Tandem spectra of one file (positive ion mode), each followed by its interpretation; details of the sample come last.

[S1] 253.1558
67.0547|22 C5H7+; 82.0652|7 C5H8N+; 84.0810|10 C5H10N+; 91.0543|46 C7H7+; 126.0218|16; 133.1012|43 C10H13+; 148.1121|100 C10H14N+; 149.1157|10; 201.0441|11; 211.0362|16; 211.1442|50 C11H19N2O2+ loss of C2H2O; 212.1476|7; 226.0530|6; 253.1552|96 C13H21N2O3+ (precursor)
-> Best ion formula, uncertain: C13H21N2O3+. tR 176 s.

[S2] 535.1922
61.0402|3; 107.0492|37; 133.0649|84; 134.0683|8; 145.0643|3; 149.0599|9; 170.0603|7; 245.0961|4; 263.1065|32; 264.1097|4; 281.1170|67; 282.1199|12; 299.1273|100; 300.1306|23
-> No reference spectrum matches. Candidate ion formulas, none certain: C25H31N2O11+ (92% of fragment height). Small ions: 107.0492 C7H7O+. tR 175 s.

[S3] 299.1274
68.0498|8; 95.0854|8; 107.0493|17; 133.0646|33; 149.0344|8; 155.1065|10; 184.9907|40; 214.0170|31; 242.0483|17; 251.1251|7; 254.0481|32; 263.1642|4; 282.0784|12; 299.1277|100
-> Best ion formula, uncertain: C18H19O4+. tR 177 s.

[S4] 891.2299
79.9392|3; 199.0220|12 C6H8NaO6+; 281.0775|37 C15H14NaO4+; 282.0818|4; 400.9012|3; 428.4699|3; 457.0491|5; 457.1106|100 C21H22NaO10+; 458.0564|3; 458.1133|22
-> Likely formula C21H22O10 ([2M+Na]+, ion C42H44NaO20+). Another ion of the same compound would help confirm this. tR 183 s.

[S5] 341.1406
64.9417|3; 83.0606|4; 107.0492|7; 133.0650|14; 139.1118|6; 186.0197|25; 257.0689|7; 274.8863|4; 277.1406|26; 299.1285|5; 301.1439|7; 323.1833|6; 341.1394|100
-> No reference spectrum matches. No confident formula. Small ions: 139.1118 C9H15O+, 107.0492 C7H7O+, 83.0606 C4H7N2+. tR 177 s.

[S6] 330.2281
60.0813|13 C3H10N+; 67.0546|20 C5H7+; 81.0703|4 C6H9+; 85.0286|5 C4H5O2+; 109.1013|88 C8H13+; 110.1044|4; 127.1118|45 C8H15O+; 144.9928|9; 247.0010|31; 271.1536|12 C14H23O5+ loss of C3H9N; 288.0287|4; 289.1417|9; 290.1364|13; 330.2274|100 C17H32NO5+ (precursor)
-> Likely formula C17H31NO5 ([M+H]+, ion C17H32NO5+). tR 174 s.

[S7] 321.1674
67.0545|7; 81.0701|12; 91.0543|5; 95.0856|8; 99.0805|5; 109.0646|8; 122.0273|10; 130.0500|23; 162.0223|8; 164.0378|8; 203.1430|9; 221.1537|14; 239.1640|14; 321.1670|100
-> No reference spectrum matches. No confident formula. Small ions: 130.0500 C5H8NO3+, 109.0646 C7H9O+, 99.0805 C6H11O+, 95.0856 C7H11+, 91.0543 C7H7+, 81.0701 C6H9+, 67.0545 C5H7+. tR 174 s.

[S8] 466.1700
62.9217|4; 123.0439|97 C7H7O2+; 124.0477|6; 137.0597|100 C8H9O2+; 138.0631|5; 141.0171|4; 163.0745|7 C10H11O2+; 179.0706|6 C10H11O3+; 210.1683|4; 223.0922|5; 273.1117|18 C16H17O4+; 291.1571|5; 333.8185|4; 338.1159|7
-> Best ion formula, uncertain: C22H28NO10+. tR 180 s.

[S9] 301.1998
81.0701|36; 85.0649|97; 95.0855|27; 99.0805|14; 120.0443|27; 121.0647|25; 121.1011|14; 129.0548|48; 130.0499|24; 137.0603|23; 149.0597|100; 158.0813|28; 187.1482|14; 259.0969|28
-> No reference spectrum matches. No confident formula. Small ions: 129.0548 C6H9O3+, 121.1011 C9H13+, 99.0805 C6H11O+, 95.0855 C7H11+, 85.0649 C5H9O+, 81.0701 C6H9+. tR 183 s.

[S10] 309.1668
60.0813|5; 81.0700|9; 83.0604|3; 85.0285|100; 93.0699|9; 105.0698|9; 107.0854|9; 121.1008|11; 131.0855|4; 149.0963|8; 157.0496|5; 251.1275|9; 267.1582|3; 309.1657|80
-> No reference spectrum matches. Candidate ion formulas, none certain: C15H26NaO5+ (83% of fragment height); C12H25N2O7+ (72% of fragment height). Small ions: 121.1008 C9H13+, 107.0854 C8H11+, 105.0698 C8H9+, 93.0699 C7H9+, 85.0285 C4H5O2+, 81.0700 C6H9+. tR 178 s.

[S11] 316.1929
71.0496|41 C4H7O+; 81.0701|50 C6H9+; 85.0651|47 C5H9O+; 93.0699|49 C7H9+; 95.0856|62 C7H11+; 107.0856|41 C8H11+; 119.0855|39 C9H11+; 121.1011|46 C9H13+; 161.1328|100 C12H17+; 175.1482|38 C13H19+; 203.1428|41 C14H19O+; 221.1543|51 C14H21O2+ loss of C2H9NOS; 299.1660|86; 316.1935|54 C16H30NO3S+ (precursor)
-> Best ion formula, uncertain: C16H30NO3S+. tR 183 s.

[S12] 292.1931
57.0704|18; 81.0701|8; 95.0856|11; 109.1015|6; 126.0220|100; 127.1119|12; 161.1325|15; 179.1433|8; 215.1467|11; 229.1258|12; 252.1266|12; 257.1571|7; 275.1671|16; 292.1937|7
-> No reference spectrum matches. Candidate ion formulas, none certain: C14H30NO3S+ (95% of fragment height). Mass differences fit NH3 to 275.1671. Small ions: 127.1119 C8H15O+, 81.0701 C6H9+, 57.0704 C4H9+. tR 173 s.

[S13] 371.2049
85.0285|14 C4H5O2+; 99.0442|9 C5H7O2+; 99.0589|2; 117.0547|9 C5H9O3+; 147.1166|3 C11H15+; 156.0112|2; 161.0952|2 C11H13O+; 167.1224|2; 178.1670|3; 185.0500|2; 311.0792|3; 353.1936|3; 367.3624|3; 371.2044|100 C19H31O7+ (precursor)
-> Best ion formula, uncertain: C19H31O7+. This scan alone may not settle the call. tR 181 s.

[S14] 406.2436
81.0700|3; 95.0855|9 C7H11+; 107.0855|6 C8H11+; 121.1011|12 C9H13+; 135.1168|3; 137.1323|2; 141.0182|9 C6H5O4+; 159.0289|3; 177.1637|100 C13H21+; 178.1671|15; 195.1742|25 C13H23O+; 196.1775|3; 230.0634|17; 231.0665|2
-> Likely formula C19H32O8 ([M+NH4]+, ion C19H36NO8+). tR 184 s.

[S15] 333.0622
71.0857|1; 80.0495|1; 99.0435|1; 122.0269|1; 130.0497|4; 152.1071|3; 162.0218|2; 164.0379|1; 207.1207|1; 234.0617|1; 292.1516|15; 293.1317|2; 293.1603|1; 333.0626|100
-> Composition C12H14N4NaO4S+; not identified further. Another ion of the same compound would help confirm this. tR 183 s.

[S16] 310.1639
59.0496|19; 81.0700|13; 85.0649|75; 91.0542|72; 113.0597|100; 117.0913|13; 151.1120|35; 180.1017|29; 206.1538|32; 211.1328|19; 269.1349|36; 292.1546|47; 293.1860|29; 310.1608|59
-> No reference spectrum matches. Candidate ion formulas, none certain: C16H24NO5+ (79% of fragment height). Top candidate: [M+H]+ of C16H23NO5. Assuming C16H24NO5+: peaks explained: 292.1546 C16H22NO4+, 211.1328 C12H19O3+, 206.1538 C13H20NO+, 180.1017 C10H14NO2+, 151.1120 C10H15O+, 117.0913 C6H13O2+, 113.0597 C6H9O2+, 91.0542 C7H7+, 85.0649 C5H9O+, 81.0700 C6H9+, 59.0496 C3H7O+. tR 172 s.

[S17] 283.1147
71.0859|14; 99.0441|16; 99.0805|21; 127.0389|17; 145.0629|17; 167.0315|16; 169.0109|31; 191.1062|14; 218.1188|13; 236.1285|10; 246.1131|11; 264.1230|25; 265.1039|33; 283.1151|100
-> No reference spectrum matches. No confident formula. Mass differences fit H2O to 265.1039. Small ions: 127.0389 C6H7O3+, 99.0805 C6H11O+, 99.0441 C5H7O2+, 71.0859 C5H11+. tR 172 s.

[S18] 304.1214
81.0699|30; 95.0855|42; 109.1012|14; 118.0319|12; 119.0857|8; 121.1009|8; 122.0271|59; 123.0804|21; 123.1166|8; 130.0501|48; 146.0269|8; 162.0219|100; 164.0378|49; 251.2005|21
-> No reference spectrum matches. Candidate ion formulas, none certain: C13H22NO5S+ (95% of fragment height). Assuming C13H22NO5S+: assigned ions: 164.0378 C5H10NO3S+, 162.0219 C5H8NO3S+, 146.0269 C5H8NO2S+, 130.0501 C5H8NO3+, 123.1166 C9H15+, 123.0804 C8H11O+, 122.0271 C3H8NO2S+, 121.1009 C9H13+, 119.0857 C9H11+, 118.0319 C4H8NOS+, 109.1012 C8H13+, 95.0855 C7H11+, 81.0699 C6H9+. tR 182 s.

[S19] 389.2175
81.0700|5 C6H9+; 83.0857|2; 95.0855|13 C7H11+; 107.0855|8 C8H11+; 109.1012|2; 121.1011|19 C9H13+; 135.1168|4; 137.1326|3; 141.0183|5 C6H5O4+; 177.1637|100 C13H21+; 178.1671|15; 195.1742|13 C13H23O+
-> Likely formula C19H32O8 ([M+H]+, ion C19H33O8+). tR 185 s.

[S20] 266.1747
85.0649|19 C5H9O+; 98.0213|9; 113.0597|17 C6H9O2+; 144.0445|74 C9H6NO+; 145.0480|7; 152.1069|5 C9H14NO+; 170.0603|6; 192.0421|7; 206.1541|31 C13H20NO+ loss of C2H4O2; 207.1017|2; 234.1490|29 C14H20NO2+ loss of CH4O; 235.1522|2; 248.1278|11; 266.1748|100 C15H24NO3+ (precursor)
-> Likely formula C15H23NO3 ([M+H]+, ion C15H24NO3+). tR 174 s.

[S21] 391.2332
81.0700|27 C6H9+; 83.0856|20 C6H11+; 95.0855|45 C7H11+; 104.0705|22; 109.1012|84 C8H13+; 123.1168|98 C9H15+; 137.1324|44 C10H17+; 141.0182|76 C6H5O4+; 159.0286|19 C6H7O5+; 177.1635|23 C13H21+; 178.1672|21; 179.1796|100 C13H23+; 197.1898|33 C13H25O+; 271.0593|26
-> Likely formula C19H34O8 ([M+H]+, ion C19H35O8+). tR 182 s.

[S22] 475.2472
60.0813|18 C3H10N+; 67.0547|13 C5H7+; 85.0285|71 C4H5O2+; 109.1013|21 C8H13+; 122.0269|18 C3H8NO2S+; 130.0499|54 C5H8NO3+; 144.1017|14 C7H14NO2+; 149.0599|49 C9H9O2+; 164.0379|20 C5H10NO3S+; 165.0545|13 C9H9O3+; 253.1434|29 C14H21O4+; 259.0959|49; 299.0912|56 C9H19N2O7S+; 475.2470|100 C22H39N2O7S+ (precursor)
-> Likely formula C22H38N2O7S ([M+H]+, ion C22H39N2O7S+). tR 181 s.
Ranked candidates for C22H38N2O7S [M+H]+: CCCCCC=CC(CC(=O)OC(CC(=O)[O-])C[N+](C)(C)C)SCC(NC(C)=O)C(=O)O (in silico), p=11%; CCCCCC=CC(CC(=O)OC(CCC(=O)[O-])[N+](C)(C)C)SCC(NC(C)=O)C(=O)O (in silico), p=5%; other, p=84%

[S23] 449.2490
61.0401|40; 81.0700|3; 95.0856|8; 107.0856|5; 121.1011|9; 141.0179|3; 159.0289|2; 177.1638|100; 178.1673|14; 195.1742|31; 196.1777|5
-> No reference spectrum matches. Candidate ion formulas, none certain: C20H37N2O9+ (83% of fragment height). Assuming C20H37N2O9+: main product ions: 195.1742 C13H23O+, 177.1638 C13H21+, 121.1011 C9H13+, 107.0856 C8H11+, 95.0856 C7H11+. tR 184 s.

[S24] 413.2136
52.9957|4; 65.0890|5; 123.1171|13 C9H15+; 162.9996|10; 199.0212|100 C6H8NaO6+; 200.0239|9; 207.7553|6; 216.2770|6; 217.0307|7; 235.1671|35 C13H24NaO2+; 236.1699|76; 237.1464|12 C12H22NaO3+; 237.1837|52; 413.2115|11 C19H34NaO8+ (precursor)
-> Likely formula C19H34O8 ([M+Na]+, ion C19H34NaO8+). Another ion of the same compound would help confirm this. tR 182 s.

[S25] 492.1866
89.0597|3; 107.0492|44 C7H7O+; 133.0648|86 C9H9O+; 134.0682|7; 141.0182|2; 145.0651|6 C10H9O+; 149.0601|10 C9H9O2+; 245.0954|3; 263.1065|28 C18H15O2+; 264.1098|6; 281.1168|62 C18H17O3+; 282.1204|15; 299.1272|100 C18H19O4+; 300.1310|21
-> Tentatively Enterolactone 3''-glucuronide, O=C1OCC(Cc2cccc(OC3OC(C(=O)O)C(O)C(O)C3O)c2)C1Cc1cccc(O)c1 or a related isomer (C24H26O10, [M+NH4]+). tR 176 s.
Ranked candidates for C24H26O10 [M+NH4]+: Enterolactone 3''-glucuronide, O=C1OCC(Cc2cccc(OC3OC(C(=O)O)C(O)C(O)C3O)c2)C1Cc1cccc(O)c1, p=26%; Enterolactone 3'-glucuronide, O=C1OCC(Cc2cccc(O)c2)C1Cc1cccc(OC2OC(C(=O)O)C(O)C(O)C2O)c1, p=24%; other, p=50%

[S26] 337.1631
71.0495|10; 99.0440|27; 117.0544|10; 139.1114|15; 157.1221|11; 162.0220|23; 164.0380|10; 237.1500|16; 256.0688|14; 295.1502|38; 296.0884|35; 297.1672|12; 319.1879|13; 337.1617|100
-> Best ion formula, uncertain: C16H26NaO6+. This spectrum alone may not be enough to confirm it. tR 175 s.

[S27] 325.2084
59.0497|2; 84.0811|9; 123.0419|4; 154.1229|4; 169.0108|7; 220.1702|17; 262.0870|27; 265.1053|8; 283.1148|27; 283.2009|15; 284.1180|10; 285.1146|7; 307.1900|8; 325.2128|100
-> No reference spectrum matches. No confident formula. Small ions: 154.1229 C9H16NO+, 84.0811 C5H10N+, 59.0497 C3H7O+. tR 175 s.

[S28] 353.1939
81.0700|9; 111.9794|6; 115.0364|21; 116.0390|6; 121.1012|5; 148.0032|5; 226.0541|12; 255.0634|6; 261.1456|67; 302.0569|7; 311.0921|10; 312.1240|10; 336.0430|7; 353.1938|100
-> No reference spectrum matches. No confident formula. Small ions: 121.1012 C9H13+, 81.0700 C6H9+. tR 178 s.

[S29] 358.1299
85.0287|4 C4H5O2+; 91.0541|3 C7H7+; 152.0320|3 C5H7NNaO3+; 184.0042|9 C5H7NNaO3S+; 193.0834|21 C9H14NaO3+; 196.1332|9 C11H18NO2+; 259.1305|5; 275.1625|10; 293.1724|22; 294.1763|4; 295.1511|17 C14H24NaO5+ loss of HNOS; 296.1291|10 C13H23NNaO3S+ loss of CH2O3; 341.1403|4; 358.1303|100 C14H25NNaO6S+ (precursor)
-> Likely formula C14H25NO6S ([M+Na]+, ion C14H25NNaO6S+). Another ion of the same compound would help confirm this. tR 173 s.

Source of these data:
Sample origin: Rattus norvegicus
Mass spectrometer: Q Exactive
Preparation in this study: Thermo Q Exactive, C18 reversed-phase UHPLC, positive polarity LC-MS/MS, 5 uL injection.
Sample metadata: method: C18 RP-UHPLC, Q Exactive, positive mode; material: urine
Keywords: Urine, Plasma, metabolomics
